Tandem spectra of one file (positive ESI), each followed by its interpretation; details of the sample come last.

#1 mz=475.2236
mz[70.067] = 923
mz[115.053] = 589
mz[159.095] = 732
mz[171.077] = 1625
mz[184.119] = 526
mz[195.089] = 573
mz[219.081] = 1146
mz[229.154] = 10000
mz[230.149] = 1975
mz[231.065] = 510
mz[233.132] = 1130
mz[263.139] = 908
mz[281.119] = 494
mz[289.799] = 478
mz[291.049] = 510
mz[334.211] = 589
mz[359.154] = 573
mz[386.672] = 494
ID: Ion C20H35N4O7S+, likely [M+H]+ of C20H34N4O7S; structure open. This scan alone may not settle the call. Estimated probability 0.87. Eluted at 149 s.
Fragment ions: 115.053 C9H7+; 159.095 C7H15N2S+; 171.077 C7H11N2O3+; 229.154 C11H21N2O3+; 230.149 C10H20N3O3+; 263.139 C14H19N2O3+; 334.211 C18H28N3O3+ (C2H7NO4S lost)

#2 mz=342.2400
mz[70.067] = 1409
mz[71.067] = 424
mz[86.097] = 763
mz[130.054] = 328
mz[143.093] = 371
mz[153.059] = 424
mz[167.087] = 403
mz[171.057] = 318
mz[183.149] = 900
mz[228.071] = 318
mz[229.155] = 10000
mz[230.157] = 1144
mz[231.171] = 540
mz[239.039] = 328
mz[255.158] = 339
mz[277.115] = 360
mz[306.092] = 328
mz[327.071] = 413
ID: Tentatively diprotin A, CCC(C)C(N)C(=O)N1CCCC1C(=O)NC(C(=O)O)C(C)CC or a related isomer (C17H31N3O4, [M+H]+). Estimated probability 0.58. Eluted at 142 s.
Fragment ions: 70.067 C4H8N+; 86.097 C5H12N+; 167.087 C13H11+ (C4H21N3O4 lost); 183.149 C10H19N2O+ (C7H13NO3 lost); 229.155 C11H21N2O3+ (C6H11NO lost); 231.171 C11H23N2O3+ (C6H9NO lost)
Possible structures for C17H31N3O4 [M+H]+ (probability): diprotin A, CCC(C)C(N)C(=O)N1CCCC1C(=O)NC(C(=O)O)C(C)CC, p=0.34; Ile-Pro-Leu, CCC(C)C(N)C(=O)N1CCCC1C(=O)NC(CC(C)C)C(=O)O, p=0.05; Leu-Pro-Ile, CCC(C)C(NC(=O)C1CCCN1C(=O)C(N)CC(C)C)C(=O)O, p=0.04; other, p=0.57

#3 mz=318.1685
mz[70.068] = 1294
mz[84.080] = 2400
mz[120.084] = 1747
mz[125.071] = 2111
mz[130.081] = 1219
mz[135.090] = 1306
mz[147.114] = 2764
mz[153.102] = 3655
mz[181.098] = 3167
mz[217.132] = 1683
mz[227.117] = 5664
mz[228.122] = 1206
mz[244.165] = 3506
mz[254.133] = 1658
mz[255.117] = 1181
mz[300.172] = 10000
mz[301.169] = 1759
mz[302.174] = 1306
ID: Ion formula probably C18H24NO4+. This scan alone may not settle the call. Much of the strong signal is not assigned to this ion. Eluted at 119 s.

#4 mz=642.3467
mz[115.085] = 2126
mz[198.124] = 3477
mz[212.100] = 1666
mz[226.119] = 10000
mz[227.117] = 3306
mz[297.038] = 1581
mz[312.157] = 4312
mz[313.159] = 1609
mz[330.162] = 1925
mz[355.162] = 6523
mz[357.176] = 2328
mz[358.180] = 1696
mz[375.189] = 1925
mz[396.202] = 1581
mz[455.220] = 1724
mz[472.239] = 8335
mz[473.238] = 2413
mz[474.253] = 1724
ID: Ion C28H48N7O10+, likely [M+H]+ of C28H47N7O10; structure open. This scan alone may not settle the call. Estimated probability 0.85. Eluted at 143 s.
Fragment ions: 198.124 C9H16N3O2+; 226.119 C10H16N3O3+; 227.117 C14H15N2O+

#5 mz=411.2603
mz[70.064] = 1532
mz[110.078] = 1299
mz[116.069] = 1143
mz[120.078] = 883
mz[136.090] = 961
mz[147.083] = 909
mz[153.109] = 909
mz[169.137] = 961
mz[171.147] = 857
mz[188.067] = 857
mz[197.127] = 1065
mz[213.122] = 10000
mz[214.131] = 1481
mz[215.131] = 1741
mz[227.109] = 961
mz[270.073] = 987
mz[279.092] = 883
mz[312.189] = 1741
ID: Tentatively CC(C)C(N)C(=O)NC(C(=O)N1CCCC1C(=O)N1CCCC1C(=O)O)C(C)C or a related isomer (C20H34N4O5, [M+H]+). Estimated probability 0.63. Eluted at 128 s.
Fragment ions: 70.064 C4H8N+; 188.067 C6H10N3O4+; 197.127 C10H17N2O2+; 213.122 C10H17N2O3+ (C10H18N2O2 lost); 312.189 C15H26N3O4+ (C5H9NO lost)
Possible structures for C20H34N4O5 [M+H]+ (probability): CC(C)C(N)C(=O)NC(C(=O)N1CCCC1C(=O)N1CCCC1C(=O)O)C(C)C, p=0.63; other, p=0.37

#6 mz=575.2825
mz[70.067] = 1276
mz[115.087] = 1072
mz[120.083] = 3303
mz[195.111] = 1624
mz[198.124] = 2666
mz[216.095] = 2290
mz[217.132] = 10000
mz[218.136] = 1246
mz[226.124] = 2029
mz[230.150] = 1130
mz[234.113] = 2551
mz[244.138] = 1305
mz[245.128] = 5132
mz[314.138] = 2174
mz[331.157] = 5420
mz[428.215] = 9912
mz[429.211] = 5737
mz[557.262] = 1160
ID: [M+H]+ of C27H38N6O8; probably NC(=O)CCC(NC(=O)C1CCCN1C(=O)C1CCCN1C(=O)C(N)Cc1ccccc1)C(=O)NC(CO)C(=O)O or a near isomer. Estimated probability 0.74. Eluted at 114 s.
Fragment ions: 70.067 C4H8N+; 115.087 C5H11N2O+; 198.124 C9H16N3O2+; 226.124 C15H16NO+; 230.150 C10H20N3O3+; 234.113 C13H16NO3+; 244.138 C9H18N5O3+; 245.128 C14H17N2O2+
Possible structures for C27H38N6O8 [M+H]+ (probability): NC(=O)CCC(NC(=O)C1CCCN1C(=O)C1CCCN1C(=O)C(N)Cc1ccccc1)C(=O)NC(CO)C(=O)O, p=0.74; other, p=0.26

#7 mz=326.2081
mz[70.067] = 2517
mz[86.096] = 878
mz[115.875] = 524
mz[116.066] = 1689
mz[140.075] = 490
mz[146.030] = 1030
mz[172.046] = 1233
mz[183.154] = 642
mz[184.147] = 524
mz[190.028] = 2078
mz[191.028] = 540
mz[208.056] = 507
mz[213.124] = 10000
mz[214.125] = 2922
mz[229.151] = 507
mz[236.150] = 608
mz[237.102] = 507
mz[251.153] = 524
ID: Ion C16H28N3O4+, likely [M+H]+ of C16H27N3O4; structure open. Estimated probability 0.80. Eluted at 113 s.
Fragment ions: 70.067 C4H8N+; 86.096 C5H12N+; 213.124 C10H17N2O3+ (C6H11NO lost)
Possible structures for C16H27N3O4 [M+H]+ (probability): Ile-Pro-Pro, CCC(C)C(N)C(=O)N1CCCC1C(=O)N1CCCC1C(=O)O, p=0.35; Leu-Pro-Pro, CC(C)CC(N)C(=O)N1CCCC1C(=O)N1CCCC1C(=O)O, p=0.34; other, p=0.31

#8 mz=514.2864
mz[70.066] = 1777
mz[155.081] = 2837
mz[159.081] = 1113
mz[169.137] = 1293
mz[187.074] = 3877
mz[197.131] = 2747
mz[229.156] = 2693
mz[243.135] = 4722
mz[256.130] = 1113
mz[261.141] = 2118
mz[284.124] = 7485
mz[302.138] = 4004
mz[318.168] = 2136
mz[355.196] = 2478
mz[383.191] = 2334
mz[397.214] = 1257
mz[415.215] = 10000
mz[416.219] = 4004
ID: Ion C23H40N5O8+, likely [M+H]+ of C23H39N5O8; structure open. This scan alone may not settle the call. Estimated probability 0.90. Eluted at 133 s.
Fragment ions: 70.066 C4H8N+; 155.081 C7H11N2O2+; 159.081 C11H11O+; 197.131 C15H17+; 256.130 C11H18N3O4+; 261.141 C18H17N2+; 284.124 C12H18N3O5+; 302.138 C12H20N3O6+; 355.196 C16H27N4O5+ (C7H13NO3 lost); 383.191 C17H27N4O6+ (C6H13NO2 lost); 415.215 C18H31N4O7+ (C5H9NO lost)

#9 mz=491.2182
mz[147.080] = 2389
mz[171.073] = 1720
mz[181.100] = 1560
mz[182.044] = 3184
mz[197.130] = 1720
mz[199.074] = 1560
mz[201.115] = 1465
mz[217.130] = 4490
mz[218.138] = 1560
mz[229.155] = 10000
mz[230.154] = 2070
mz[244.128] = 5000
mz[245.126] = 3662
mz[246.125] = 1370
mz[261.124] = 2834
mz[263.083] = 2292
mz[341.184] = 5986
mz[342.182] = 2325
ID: Ion C20H35N4O8S+, likely [M+H]+ of C20H34N4O8S; structure open. Class: Polypeptides. This scan alone may not settle the call. Estimated probability 0.91. Eluted at 120 s.
Fragment ions: 147.080 C10H11O+; 182.044 C8H8NO4+; 197.130 C10H17N2O2+; 217.130 C8H17N4O3+; 218.138 C10H20NO4+; 229.155 C11H21N2O3+; 230.154 C15H20NO+; 244.128 C10H18N3O4+

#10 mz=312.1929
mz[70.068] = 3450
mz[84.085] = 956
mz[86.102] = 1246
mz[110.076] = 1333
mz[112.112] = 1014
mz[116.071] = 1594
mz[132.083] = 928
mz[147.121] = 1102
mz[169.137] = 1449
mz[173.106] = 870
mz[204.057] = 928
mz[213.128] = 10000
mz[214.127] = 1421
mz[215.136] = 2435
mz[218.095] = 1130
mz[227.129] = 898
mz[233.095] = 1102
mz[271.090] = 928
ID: Tentatively Val-pro-pro, CC(C)C(N)C(=O)N1CCCC1C(=O)N1CCCC1C(=O)O or a related isomer (C15H25N3O4, [M+H]+). Estimated probability 0.53. Eluted at 111 s.
Fragment ions: 112.112 C7H14N+; 116.071 C5H10NO2+ (C10H16N2O2 lost); 227.129 C12H19O4+ (C3H7N3 lost)
Possible structures for C15H25N3O4 [M+H]+ (probability): Val-pro-pro, CC(C)C(N)C(=O)N1CCCC1C(=O)N1CCCC1C(=O)O, p=0.53; Pro-Val-Pro, CC(C)C(NC(=O)C1CCCN1)C(=O)N1CCCC1C(=O)O, p=0.05; other, p=0.42

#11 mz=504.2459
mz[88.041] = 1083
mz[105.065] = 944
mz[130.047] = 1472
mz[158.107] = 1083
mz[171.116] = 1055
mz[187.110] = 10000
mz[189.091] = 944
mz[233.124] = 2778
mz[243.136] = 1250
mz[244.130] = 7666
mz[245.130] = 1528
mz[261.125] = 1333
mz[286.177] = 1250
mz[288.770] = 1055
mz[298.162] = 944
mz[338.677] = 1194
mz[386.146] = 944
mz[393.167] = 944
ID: Ion C24H34N5O7+, likely [M+H]+ of C24H33N5O7; structure open. This scan alone may not settle the call. Estimated probability 0.84. Eluted at 110 s.
Fragment ions: 88.041 C3H6NO2+; 105.065 C3H9N2O2+; 171.116 C13H15+; 189.091 C12H13O2+; 233.124 C8H17N4O4+; 244.130 C10H18N3O4+; 286.177 C13H24N3O4+; 393.167 C19H25N2O7+ (C5H9N3 lost)
Possible structures for C24H33N5O7 [M+H]+ (probability): NC(=O)CCC(NC(=O)C1CCCN1C(=O)C(Cc1ccc(O)cc1)NC(=O)C1CCCN1)C(=O)O (in silico), p=0.19; other, p=0.81

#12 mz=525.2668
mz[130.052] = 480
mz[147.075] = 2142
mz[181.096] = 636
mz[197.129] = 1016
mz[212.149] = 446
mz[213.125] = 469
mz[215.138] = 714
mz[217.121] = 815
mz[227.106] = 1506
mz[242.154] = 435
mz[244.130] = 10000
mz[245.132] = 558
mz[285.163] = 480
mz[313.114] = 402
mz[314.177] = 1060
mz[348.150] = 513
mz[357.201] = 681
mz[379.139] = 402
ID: Ion C23H37N6O8+, likely [M+H]+ of C23H36N6O8; structure open. This scan alone may not settle the call. Estimated probability 0.83. Eluted at 135 s.
Fragment ions: 181.096 C9H13N2O2+; 197.129 C10H17N2O2+; 212.149 C9H18N5O+; 215.138 C10H19N2O3+; 242.154 C16H20NO+; 244.130 C10H18N3O4+; 314.177 C19H24NO3+; 348.150 C12H22N5O7+ (C11H15NO lost)

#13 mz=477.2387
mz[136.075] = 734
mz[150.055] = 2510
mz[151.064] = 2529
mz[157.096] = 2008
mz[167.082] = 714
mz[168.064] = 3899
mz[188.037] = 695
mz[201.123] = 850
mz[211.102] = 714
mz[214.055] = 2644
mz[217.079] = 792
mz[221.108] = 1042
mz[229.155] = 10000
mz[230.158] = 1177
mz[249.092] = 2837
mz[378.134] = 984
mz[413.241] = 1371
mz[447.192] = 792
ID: Ion C20H37N4O7S+, likely [M+H]+ of C20H36N4O7S; structure open. This scan alone may not settle the call. Estimated probability 0.85. Eluted at 122 s.
Fragment ions: 136.075 C8H10NO+; 150.055 C8H8NO2+; 157.096 C7H13N2O2+; 167.082 C8H11N2O2+; 188.037 C7H10NO3S+; 201.123 C9H17N2O3+; 214.055 C9H12NO3S+; 229.155 C11H21N2O3+; 378.134 C14H24N3O7S+ (C6H13N lost); 447.192 C18H31N4O7S+ (C2H6 lost)
Possible structures for C20H36N4O7S [M+H]+ (probability): CCC(C)C(NC(=O)C1CCCN1C(=O)C(CCS(C)=O)NC(=O)C(N)C(C)O)C(=O)O (in silico), p=0.07; CC(C)CC(NC(=O)C1CCCN1C(=O)C(CCS(C)=O)NC(=O)C(N)C(C)O)C(=O)O (in silico), p=0.03; other, p=0.90

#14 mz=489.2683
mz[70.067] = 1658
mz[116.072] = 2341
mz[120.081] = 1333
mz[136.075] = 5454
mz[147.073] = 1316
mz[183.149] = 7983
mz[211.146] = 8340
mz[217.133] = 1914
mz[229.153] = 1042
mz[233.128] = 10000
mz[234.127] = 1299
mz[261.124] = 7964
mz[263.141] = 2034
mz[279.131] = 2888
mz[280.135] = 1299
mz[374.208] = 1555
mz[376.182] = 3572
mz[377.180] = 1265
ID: Tentatively CC(C)CC(N)C(=O)N1CCCC1C(=O)NC(Cc1ccc(O)cc1)C(=O)N1CCCC1C(=O)O or a related isomer (C25H36N4O6, [M+H]+). Estimated probability 0.52. Eluted at 145 s.
Fragment ions: 116.072 C5H10NO2+; 120.081 C8H10N+; 136.075 C8H10NO+; 183.149 C10H19N2O+; 217.133 C13H17N2O+; 229.153 C11H21N2O3+; 233.128 C13H17N2O2+; 234.127 C17H16N+; 261.124 C14H17N2O3+; 374.208 C20H28N3O4+ (C5H9NO2 lost); 377.180 C18H25N4O5+ (C7H12O lost)
Possible structures for C25H36N4O6 [M+H]+ (probability): CC(C)CC(N)C(=O)N1CCCC1C(=O)NC(Cc1ccc(O)cc1)C(=O)N1CCCC1C(=O)O, p=0.34; CCC(C)C(N)C(=O)N1CCCC1C(=O)NC(Cc1ccc(O)cc1)C(=O)N1CCCC1C(=O)O (in silico), p=0.06; other, p=0.60

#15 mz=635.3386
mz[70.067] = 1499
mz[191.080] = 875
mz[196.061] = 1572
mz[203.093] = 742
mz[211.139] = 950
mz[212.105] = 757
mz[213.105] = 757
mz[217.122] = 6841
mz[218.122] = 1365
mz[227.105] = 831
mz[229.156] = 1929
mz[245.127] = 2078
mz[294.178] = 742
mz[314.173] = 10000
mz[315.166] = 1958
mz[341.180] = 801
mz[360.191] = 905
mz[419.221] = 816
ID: Ion formula probably C30H47N6O9+. This scan alone may not settle the call. Estimated probability 0.72. Eluted at 145 s.
Fragment ions: 70.067 C4H8N+; 191.080 C10H11N2O2+; 211.139 C6H19N4O4+; 217.122 C14H17O2+

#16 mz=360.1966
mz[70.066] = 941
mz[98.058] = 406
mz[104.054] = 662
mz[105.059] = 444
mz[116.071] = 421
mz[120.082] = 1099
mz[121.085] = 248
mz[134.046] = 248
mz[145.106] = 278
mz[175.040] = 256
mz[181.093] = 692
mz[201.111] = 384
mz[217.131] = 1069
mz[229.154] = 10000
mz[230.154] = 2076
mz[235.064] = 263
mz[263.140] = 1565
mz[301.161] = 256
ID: Ion C16H30N3O4S+, likely [M+H]+ of C16H29N3O4S; structure open. Estimated probability 0.88. Eluted at 136 s.
Fragment ions: 70.066 C4H8N+; 98.058 C5H8NO+; 104.054 C4H10NS+; 116.071 C5H10NO2+; 120.082 C8H10N+; 229.154 C11H21N2O3+ (C5H9NOS lost); 230.154 C15H20NO+ (CH10N2O3S lost)
Possible structures for C16H29N3O4S [M+H]+ (probability): Met-Pro-Ile, CCC(C)C(NC(=O)C1CCCN1C(=O)C(N)CCSC)C(=O)O, p=0.26; Met-Pro-Leu, CSCCC(N)C(=O)N1CCCC1C(=O)NC(CC(C)C)C(=O)O, p=0.21; other, p=0.53

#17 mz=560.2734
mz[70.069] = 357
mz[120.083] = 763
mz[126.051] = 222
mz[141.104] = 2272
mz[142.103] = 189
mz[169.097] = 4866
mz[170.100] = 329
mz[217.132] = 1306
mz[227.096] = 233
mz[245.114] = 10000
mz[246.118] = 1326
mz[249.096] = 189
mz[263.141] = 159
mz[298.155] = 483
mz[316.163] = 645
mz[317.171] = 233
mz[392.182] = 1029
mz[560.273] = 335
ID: [M+H]+ of C27H37N5O8; probably CC(N)C(=O)N1CCCC1C(=O)NC(Cc1ccccc1)C(=O)N1CCCC1C(=O)NC(CCC(=O)O)C(=O)O or a near isomer. Estimated probability 0.77. Eluted at 139 s.
Fragment ions: 120.083 C8H10N+; 141.104 C7H13N2O+; 169.097 C8H13N2O2+; 245.114 C10H17N2O5+; 298.155 C17H20N3O2+; 560.273 precursor
Possible structures for C27H37N5O8 [M+H]+ (probability): CC(N)C(=O)N1CCCC1C(=O)NC(Cc1ccccc1)C(=O)N1CCCC1C(=O)NC(CCC(=O)O)C(=O)O, p=0.77; other, p=0.23

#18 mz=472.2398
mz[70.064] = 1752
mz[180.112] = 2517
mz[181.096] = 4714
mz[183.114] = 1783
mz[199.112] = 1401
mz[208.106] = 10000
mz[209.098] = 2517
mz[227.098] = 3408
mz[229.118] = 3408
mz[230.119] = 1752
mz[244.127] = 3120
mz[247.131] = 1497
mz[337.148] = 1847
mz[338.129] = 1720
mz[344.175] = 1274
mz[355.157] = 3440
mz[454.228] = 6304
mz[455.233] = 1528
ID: Ion formula probably C20H34N5O8+. This scan alone may not settle the call. Estimated probability 0.85. Eluted at 112 s.
Fragment ions: 70.064 C4H8N+; 180.112 C9H14N3O+; 181.096 C9H13N2O2+; 183.114 C9H15N2O2+; 199.112 C14H15O+; 209.098 C15H13O+; 227.098 C5H15N4O6+; 229.118 C10H17N2O4+; 230.119 C14H16NO2+; 338.129 C10H20N5O8+ (C10H14 lost); 355.157 C15H23N4O6+ (C5H11NO2 lost); 454.228 C20H32N5O7+ (H2O lost)

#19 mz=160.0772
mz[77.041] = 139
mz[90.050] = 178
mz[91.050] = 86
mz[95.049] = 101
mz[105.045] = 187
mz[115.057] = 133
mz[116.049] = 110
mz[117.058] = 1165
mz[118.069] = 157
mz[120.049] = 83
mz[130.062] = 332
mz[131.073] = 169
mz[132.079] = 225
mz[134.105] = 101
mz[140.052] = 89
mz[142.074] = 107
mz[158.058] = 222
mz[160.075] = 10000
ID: Tentatively Hydroxymethylquinoline, Cc1cc(O)c2ccccc2n1 or a related isomer (C10H9NO, [M+H]+). Class: Quinolines and derivatives. This scan alone may not settle the call. Estimated probability 0.59. Eluted at 124 s.
Fragment ions: 95.049 C6H7O+ (C4H3N lost); 116.049 C8H6N+ (C2H4O lost); 132.079 C9H10N+ (CO lost); 160.075 precursor
Possible structures (probability): Hydroxymethylquinoline, Cc1cc(O)c2ccccc2n1 as [M+H]+, p=0.41; Echinopsine, C[n+]1ccc(O)c2ccccc21 as [M+H]+, p=0.05; 1-methyl-2-quinolinone, C[n+]1c(O)ccc2ccccc21 as [M+H]+, p=0.04; other, p=0.50

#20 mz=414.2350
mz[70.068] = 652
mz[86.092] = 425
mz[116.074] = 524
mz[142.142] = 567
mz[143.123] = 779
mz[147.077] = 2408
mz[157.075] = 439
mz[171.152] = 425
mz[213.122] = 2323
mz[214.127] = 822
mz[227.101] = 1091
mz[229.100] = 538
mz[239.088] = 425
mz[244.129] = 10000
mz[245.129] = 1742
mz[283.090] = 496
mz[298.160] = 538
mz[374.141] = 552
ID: Ion C18H32N5O6+, likely [M+H]+ of C18H31N5O6; structure open. This scan alone may not settle the call. Estimated probability 0.85. Eluted at 112 s.
Fragment ions: 147.077 C5H11N2O3+; 157.075 C10H9N2+; 213.122 C10H17N2O3+; 227.101 C10H15N2O4+ (C8H17N3O2 lost); 244.129 C10H18N3O4+ (C8H14N2O2 lost); 283.090 C12H15N2O6+ (C6H17N3 lost)

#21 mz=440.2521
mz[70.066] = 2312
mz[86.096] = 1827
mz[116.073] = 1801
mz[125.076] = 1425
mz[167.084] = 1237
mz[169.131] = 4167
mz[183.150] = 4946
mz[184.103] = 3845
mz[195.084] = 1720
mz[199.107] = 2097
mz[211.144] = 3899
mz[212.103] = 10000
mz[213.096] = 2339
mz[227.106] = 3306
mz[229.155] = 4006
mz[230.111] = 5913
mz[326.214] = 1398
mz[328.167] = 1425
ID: Ion C20H34N5O6+, likely [M+H]+ of C20H33N5O6; structure open. This scan alone may not settle the call. Estimated probability 0.90. Eluted at 124 s.
Fragment ions: 70.066 C4H8N+; 86.096 C5H12N+; 167.084 C13H11+; 183.150 C10H19N2O+; 199.107 C9H15N2O3+; 211.144 C11H19N2O2+; 212.103 C9H14N3O3+; 227.106 C15H15O2+; 229.155 C11H21N2O3+; 328.167 C18H22N3O3+ (C2H12N2O3 lost)
Possible structures for C20H33N5O6 [M+H]+ (probability): CCC(C)C(N)C(=O)N1CCCC1C(=O)NC(CC(N)=O)C(=O)N1CCCC1C(=O)O (in silico), p=0.06; CC(C)CC(N)C(=O)N1CCCC1C(=O)NC(CC(N)=O)C(=O)N1CCCC1C(=O)O (in silico), p=0.05; other, p=0.89

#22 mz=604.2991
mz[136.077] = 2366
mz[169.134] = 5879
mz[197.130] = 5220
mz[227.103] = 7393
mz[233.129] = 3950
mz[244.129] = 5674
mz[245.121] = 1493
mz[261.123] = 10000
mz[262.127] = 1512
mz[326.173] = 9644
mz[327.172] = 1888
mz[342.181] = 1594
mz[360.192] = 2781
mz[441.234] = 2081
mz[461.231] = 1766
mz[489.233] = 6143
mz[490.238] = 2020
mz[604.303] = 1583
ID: Ion C29H42N5O9+, likely [M+H]+ of C29H41N5O9; structure open. Class: Polypeptides. This scan alone may not settle the call. Estimated probability 0.90. Eluted at 135 s.
Fragment ions: 136.077 C8H10NO+; 169.134 C9H17N2O+; 227.103 C10H15N2O4+; 233.129 C13H17N2O2+; 244.129 C10H18N3O4+; 261.123 C14H17N2O3+; 461.231 C24H33N2O7+ (C5H9N3O2 lost); 489.233 C24H33N4O7+ (C5H9NO2 lost); 604.303 precursor
Possible structures for C29H41N5O9 [M+H]+ (probability): beta-casochemotide-1, CC(C)C(NC(=O)C1CCCN1C(=O)C(N)Cc1ccc(O)cc1)C(=O)NC(CCC(=O)O)C(=O)N1CCCC1C(=O)O, p=0.37; other, p=0.63

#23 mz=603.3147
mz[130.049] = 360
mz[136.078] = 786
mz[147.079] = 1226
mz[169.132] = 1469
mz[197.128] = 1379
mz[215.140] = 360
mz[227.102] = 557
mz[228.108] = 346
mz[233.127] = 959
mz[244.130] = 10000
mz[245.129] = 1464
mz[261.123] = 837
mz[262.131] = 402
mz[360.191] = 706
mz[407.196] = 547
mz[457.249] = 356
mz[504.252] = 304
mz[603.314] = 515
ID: Ion formula probably C29H43N6O8+. This scan alone may not settle the call. Estimated probability 0.62. Eluted at 124 s.
Fragment ions: 147.079 C10H11O+; 197.128 C10H17N2O2+; 244.130 C10H18N3O4+; 245.129 C14H17N2O2+; 261.123 C14H17N2O3+; 603.314 precursor
Possible structures for C29H42N6O8 [M+H]+ (probability): CC(C)C(N)C(=O)N1CCCC1C(=O)NC(Cc1ccc(O)cc1)C(=O)N1CCCC1C(=O)NC(CCC(N)=O)C(=O)O, p=0.21; other, p=0.79

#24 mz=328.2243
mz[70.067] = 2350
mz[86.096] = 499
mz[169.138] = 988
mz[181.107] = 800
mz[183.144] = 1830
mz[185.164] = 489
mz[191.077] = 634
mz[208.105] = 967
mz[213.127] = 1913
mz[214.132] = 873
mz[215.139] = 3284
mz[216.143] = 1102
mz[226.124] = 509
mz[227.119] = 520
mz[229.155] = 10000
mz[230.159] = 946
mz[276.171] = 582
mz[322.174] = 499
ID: Tentatively Ile-Pro-Val, CCC(C)C(N)C(=O)N1CCCC1C(=O)NC(C(=O)O)C(C)C or a related isomer (C16H29N3O4, [M+H]+). Class: Carboxylic acids and derivatives. Estimated probability 0.52. Eluted at 130 s.
Fragment ions: 70.067 C4H8N+; 86.096 C5H12N+; 185.164 C10H21N2O+ (C6H9NO3 lost); 213.127 C15H17O+ (CH13N3O3 lost); 215.139 C10H19N2O3+ (C6H11NO lost); 229.155 C11H21N2O3+ (C5H9NO lost); 276.171 C15H22N3O2+ (CH8O2 lost)
Possible structures for C16H29N3O4 [M+H]+ (probability): Diprotin B, CC(C)CC(NC(=O)C1CCCN1C(=O)C(N)C(C)C)C(=O)O, p=0.30; CCC(C)C(NC(=O)C1CCCN1C(=O)C(N)C(C)C)C(=O)O, p=0.30; Ile-Pro-Val, CCC(C)C(N)C(=O)N1CCCC1C(=O)NC(C(=O)O)C(C)C, p=0.06; other, p=0.34

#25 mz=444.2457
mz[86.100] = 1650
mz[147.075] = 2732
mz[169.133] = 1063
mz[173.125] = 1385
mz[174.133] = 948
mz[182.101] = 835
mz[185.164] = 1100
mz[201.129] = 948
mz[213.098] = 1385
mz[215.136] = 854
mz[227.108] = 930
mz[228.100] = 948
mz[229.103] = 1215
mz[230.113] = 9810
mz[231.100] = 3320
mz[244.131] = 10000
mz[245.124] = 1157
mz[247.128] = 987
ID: Ion C19H34N5O7+, likely [M+H]+ of C19H33N5O7; structure open. This scan alone may not settle the call. Estimated probability 0.78. Eluted at 114 s.
Fragment ions: 169.133 C9H17N2O+; 182.101 C6H16NO5+; 185.164 C10H21N2O+; 201.129 C14H17O+; 227.108 C15H15O2+; 230.113 C9H16N3O4+; 245.124 C9H17N4O4+ (C10H17NO3 lost); 247.128 C10H19N2O5+ (C9H15N3O2 lost)
Possible structures for C19H33N5O7 [M+H]+ (probability): CC(C)C(NC(=O)C1CCCN1C(=O)C(NC(=O)C(N)CCC(N)=O)C(C)O)C(=O)O (in silico), p=0.10; other, p=0.90

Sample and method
Organism or sample type: Pseudomonas aeruginosa
Instrument: microTOF LC
Strain: PA14
Genotype: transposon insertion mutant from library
Extract: ethyl acetate/methanol
Project: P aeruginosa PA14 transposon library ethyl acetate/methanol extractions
Tags: proteomics
MassIVE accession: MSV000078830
